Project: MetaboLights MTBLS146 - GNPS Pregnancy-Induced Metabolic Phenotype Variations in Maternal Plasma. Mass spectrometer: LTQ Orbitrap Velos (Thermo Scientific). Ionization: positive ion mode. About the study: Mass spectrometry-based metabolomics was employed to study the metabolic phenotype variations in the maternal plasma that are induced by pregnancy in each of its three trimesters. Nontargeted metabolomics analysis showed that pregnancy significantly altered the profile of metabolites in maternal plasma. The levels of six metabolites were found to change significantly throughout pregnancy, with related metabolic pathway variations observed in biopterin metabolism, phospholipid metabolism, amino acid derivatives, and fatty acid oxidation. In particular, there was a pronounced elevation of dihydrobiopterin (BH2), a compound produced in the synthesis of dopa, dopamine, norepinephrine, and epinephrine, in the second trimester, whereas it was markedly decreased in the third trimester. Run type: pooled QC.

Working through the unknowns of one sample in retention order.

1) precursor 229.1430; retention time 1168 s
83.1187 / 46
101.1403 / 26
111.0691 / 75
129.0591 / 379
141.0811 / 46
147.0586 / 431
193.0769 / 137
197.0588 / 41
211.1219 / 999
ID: The ion is C12H21O4+. A better scan would help confirm this. Some main peaks are unassigned, so the spectrum may be mixed.

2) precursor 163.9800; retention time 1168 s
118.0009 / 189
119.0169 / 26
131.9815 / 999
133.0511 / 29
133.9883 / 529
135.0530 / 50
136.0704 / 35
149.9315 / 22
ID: Reads as inorganic or metal-containing ion. A better scan would help confirm this. (p = 0.78)

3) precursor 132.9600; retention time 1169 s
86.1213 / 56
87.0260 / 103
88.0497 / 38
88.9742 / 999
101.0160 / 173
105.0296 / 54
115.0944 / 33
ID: Reads as inorganic or metal-containing ion. A better scan would help confirm this. (p = 0.78)
